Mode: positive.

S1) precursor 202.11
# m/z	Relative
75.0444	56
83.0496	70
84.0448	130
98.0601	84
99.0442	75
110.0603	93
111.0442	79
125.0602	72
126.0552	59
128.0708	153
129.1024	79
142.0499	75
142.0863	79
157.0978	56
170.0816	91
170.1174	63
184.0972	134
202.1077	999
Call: Not annotated. Retention time: 69 s.

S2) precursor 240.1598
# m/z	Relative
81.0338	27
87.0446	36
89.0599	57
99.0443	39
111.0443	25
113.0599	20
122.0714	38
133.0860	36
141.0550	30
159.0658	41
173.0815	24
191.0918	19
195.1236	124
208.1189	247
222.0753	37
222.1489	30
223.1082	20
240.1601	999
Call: Small ions: 141.0550 C7H9O3+, 133.0860 C6H13O3+, 113.0599 C6H9O2+, 111.0443 C6H7O2+, 99.0443 C5H7O2+, 89.0599 C4H9O2+, 87.0446 C4H7O2+, 81.0338 C5H5O+. Possible markers: 89.0599 (polyethylene glycol unit). Retention time: 70 s.

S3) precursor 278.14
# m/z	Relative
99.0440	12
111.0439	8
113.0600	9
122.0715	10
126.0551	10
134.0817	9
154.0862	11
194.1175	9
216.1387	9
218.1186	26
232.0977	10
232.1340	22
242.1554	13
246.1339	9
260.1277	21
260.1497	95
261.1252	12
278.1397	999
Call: Small ions: 154.0862 C8H12NO2+, 134.0817 C5H12NO3+, 126.0551 C6H8NO2+, 113.0600 C6H9O2+, 111.0439 C6H7O2+, 99.0440 C5H7O2+. Retention time: 71 s.

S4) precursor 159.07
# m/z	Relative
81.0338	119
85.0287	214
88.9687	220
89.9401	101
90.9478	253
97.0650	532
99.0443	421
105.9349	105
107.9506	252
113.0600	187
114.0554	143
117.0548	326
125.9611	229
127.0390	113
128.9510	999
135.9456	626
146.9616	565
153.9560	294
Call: Likely inorganic or metal-containing ion. A better scan would help confirm this. Confidence 0.78. Retention time: 71 s.

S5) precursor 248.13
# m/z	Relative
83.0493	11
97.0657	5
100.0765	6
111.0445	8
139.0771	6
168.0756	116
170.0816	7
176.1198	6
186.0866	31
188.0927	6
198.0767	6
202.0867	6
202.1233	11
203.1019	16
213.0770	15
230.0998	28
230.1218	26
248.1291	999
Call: Small ions: 170.0816 C8H12NO3+, 111.0445 C6H7O2+, 83.0493 C5H7O+. Retention time: 72 s.

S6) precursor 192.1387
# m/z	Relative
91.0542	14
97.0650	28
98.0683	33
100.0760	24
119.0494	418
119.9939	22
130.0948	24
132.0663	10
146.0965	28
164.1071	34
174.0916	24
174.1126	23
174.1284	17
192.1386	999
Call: Small ions: 164.1071 C10H14NO+, 146.0965 C10H12N+, 100.0760 C5H10NO+, 97.0650 C6H9O+. Retention time: 72 s.

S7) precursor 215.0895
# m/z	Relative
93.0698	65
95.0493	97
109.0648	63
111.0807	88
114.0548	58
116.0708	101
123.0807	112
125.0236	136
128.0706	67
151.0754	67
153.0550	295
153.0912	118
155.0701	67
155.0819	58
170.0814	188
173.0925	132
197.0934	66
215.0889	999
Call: Small ions: 173.0925 C7H13N2O3+, 170.0814 C8H12NO3+, 155.0819 C7H11N2O2+, 155.0701 C8H11O3+, 109.0648 C7H9O+, 93.0698 C7H9+. Retention time: 72 s.

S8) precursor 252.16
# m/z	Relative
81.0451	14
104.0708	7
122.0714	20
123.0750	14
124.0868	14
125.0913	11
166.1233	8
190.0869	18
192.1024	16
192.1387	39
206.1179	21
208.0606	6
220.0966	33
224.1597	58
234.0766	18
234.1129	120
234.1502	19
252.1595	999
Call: Small ions: 166.1233 C10H16NO+, 104.0708 C4H10NO2+. Retention time: 73 s.

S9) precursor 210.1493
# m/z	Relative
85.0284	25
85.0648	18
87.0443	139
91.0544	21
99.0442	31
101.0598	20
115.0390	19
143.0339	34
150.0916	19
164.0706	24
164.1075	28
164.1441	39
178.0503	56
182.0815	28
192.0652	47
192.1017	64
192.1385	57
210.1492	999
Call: Small ions: 164.1441 C11H18N+, 164.1075 C10H14NO+, 150.0916 C9H12NO+, 101.0598 C5H9O2+, 99.0442 C5H7O2+, 91.0544 C7H7+, 87.0443 C4H7O2+, 85.0648 C5H9O+, 85.0284 C4H5O2+. Possible markers: 91.0544 (benzyl or tropylium). Retention time: 79 s.

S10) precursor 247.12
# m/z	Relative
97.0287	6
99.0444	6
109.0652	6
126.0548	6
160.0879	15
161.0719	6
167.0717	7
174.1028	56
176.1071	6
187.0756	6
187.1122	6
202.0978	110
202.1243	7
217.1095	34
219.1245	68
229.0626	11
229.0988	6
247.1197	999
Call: Small ions: 174.1028 C10H12N3+, 126.0548 C6H8NO2+, 109.0652 C7H9O+, 99.0444 C5H7O2+, 97.0287 C5H5O2+. Retention time: 80 s.

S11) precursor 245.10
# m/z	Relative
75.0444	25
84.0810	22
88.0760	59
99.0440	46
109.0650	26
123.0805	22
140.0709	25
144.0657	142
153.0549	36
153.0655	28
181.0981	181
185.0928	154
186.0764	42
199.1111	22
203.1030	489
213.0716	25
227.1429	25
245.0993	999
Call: Small ions: 140.0709 C7H10NO2+, 109.0650 C7H9O+, 99.0440 C5H7O2+, 88.0760 C4H10NO+, 75.0444 C3H7O2+. Retention time: 80 s.

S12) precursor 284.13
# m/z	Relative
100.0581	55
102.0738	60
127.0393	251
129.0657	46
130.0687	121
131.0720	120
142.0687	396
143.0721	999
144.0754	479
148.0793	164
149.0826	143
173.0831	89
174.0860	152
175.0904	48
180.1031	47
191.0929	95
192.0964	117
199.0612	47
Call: Small ions: 149.0826 C7H9N4+, 127.0393 C6H7O3+. Retention time: 81 s.

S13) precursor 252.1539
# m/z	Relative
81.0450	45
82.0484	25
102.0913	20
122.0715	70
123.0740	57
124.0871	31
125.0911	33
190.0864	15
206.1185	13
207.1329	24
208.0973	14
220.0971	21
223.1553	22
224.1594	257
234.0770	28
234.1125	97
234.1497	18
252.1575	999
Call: Small ions: 124.0871 C6H10N3+, 122.0715 C6H8N3+, 102.0913 C5H12NO+, 81.0450 C4H5N2+. Retention time: 82 s.

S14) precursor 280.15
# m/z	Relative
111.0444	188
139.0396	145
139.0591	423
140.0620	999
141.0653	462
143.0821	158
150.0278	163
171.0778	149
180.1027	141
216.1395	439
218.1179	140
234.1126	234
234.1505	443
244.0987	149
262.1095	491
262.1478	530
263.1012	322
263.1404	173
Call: Small ions: 143.0821 C6H11N2O2+. Retention time: 82 s.

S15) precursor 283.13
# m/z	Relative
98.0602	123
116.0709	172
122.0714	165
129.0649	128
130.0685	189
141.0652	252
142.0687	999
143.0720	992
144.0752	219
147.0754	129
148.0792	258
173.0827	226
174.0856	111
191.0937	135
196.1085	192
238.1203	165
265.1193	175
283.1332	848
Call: Possibly a dimer of the ion at 142.0687. Small ions: 173.0827 C9H9N4+, 122.0714 C6H8N3+, 116.0709 C5H10NO2+, 98.0602 C5H8NO+. Retention time: 85 s.

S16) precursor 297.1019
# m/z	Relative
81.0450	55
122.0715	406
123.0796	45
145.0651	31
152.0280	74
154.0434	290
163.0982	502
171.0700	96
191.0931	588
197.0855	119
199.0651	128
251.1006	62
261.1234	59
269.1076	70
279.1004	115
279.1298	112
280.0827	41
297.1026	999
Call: Small ions: 163.0982 C8H11N4+, 122.0715 C6H8N3+, 81.0450 C4H5N2+. Retention time: 91 s.

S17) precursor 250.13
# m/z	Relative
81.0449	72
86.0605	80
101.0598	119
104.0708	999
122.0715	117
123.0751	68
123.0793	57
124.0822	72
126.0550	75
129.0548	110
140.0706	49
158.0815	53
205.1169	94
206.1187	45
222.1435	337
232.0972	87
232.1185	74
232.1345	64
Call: Small ions: 158.0815 C7H12NO3+, 129.0548 C6H9O3+, 122.0715 C6H8N3+, 104.0708 C4H10NO2+, 101.0598 C5H9O2+, 86.0605 C4H8NO+, 81.0449 C4H5N2+. Retention time: 92 s.

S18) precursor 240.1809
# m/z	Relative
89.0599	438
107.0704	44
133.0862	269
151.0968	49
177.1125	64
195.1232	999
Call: No annotation. Retention time: 95 s.

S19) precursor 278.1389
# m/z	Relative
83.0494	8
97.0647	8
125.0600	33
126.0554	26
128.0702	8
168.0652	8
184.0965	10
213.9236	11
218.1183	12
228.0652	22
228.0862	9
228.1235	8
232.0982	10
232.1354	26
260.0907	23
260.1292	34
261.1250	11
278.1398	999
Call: Small ions: 126.0554 C6H8NO2+, 125.0600 C7H9O2+, 97.0647 C6H9O+, 83.0494 C5H7O+. Retention time: 97 s.

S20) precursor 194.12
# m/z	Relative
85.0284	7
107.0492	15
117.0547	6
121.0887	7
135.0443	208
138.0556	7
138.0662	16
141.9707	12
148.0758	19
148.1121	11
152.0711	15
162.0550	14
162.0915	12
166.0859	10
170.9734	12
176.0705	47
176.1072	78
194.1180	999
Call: Small ions: 152.0711 C8H10NO2+. Retention time: 98 s.

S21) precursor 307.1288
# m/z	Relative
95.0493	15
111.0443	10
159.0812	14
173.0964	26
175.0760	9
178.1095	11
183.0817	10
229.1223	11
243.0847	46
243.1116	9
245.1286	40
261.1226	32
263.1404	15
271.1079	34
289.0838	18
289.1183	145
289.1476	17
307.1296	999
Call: Small ions: 111.0443 C6H7O2+, 95.0493 C6H7O+. Retention time: 99 s.

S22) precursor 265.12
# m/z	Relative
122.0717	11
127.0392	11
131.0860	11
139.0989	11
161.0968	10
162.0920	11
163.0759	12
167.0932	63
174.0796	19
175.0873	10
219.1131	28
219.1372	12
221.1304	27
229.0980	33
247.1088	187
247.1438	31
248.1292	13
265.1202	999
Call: Small ions: 131.0860 C10H11+, 127.0392 C6H7O3+, 122.0717 C6H8N3+. Retention time: 100 s.

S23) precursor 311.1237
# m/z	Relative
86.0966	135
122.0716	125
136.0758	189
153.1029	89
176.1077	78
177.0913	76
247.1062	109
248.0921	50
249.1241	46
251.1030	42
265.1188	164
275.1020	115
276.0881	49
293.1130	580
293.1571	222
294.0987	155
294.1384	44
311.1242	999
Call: Small ions: 153.1029 C8H13N2O+, 136.0758 C8H10NO+, 122.0716 C6H8N3+, 86.0966 C5H12N+. Possible markers: 136.0758 (tyrosine immonium), 86.0966 (leucine or isoleucine immonium). Retention time: 100 s.

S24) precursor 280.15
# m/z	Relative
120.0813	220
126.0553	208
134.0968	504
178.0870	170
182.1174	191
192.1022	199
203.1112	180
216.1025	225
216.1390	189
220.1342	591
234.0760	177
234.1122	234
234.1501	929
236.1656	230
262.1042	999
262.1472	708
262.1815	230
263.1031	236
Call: Small ions: 134.0968 C9H12N+, 120.0813 C8H10N+. Possible markers: 120.0813 (phenylalanine immonium). Retention time: 104 s.

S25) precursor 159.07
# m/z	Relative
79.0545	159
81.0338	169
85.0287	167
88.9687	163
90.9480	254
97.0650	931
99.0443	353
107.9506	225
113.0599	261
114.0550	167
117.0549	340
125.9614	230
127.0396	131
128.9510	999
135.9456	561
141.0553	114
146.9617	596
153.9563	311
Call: Likely inorganic or metal-containing ion. A better scan would help confirm this. Confidence 0.78. Retention time: 105 s.

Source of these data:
Source given for the study: environmental samples
Acquired on: Q Exactive
Preparation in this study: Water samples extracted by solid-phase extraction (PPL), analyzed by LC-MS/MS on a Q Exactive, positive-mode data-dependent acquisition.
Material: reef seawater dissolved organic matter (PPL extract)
Extract: solid-phase extraction (PPL)
Setting: coral reef, Moorea
Study: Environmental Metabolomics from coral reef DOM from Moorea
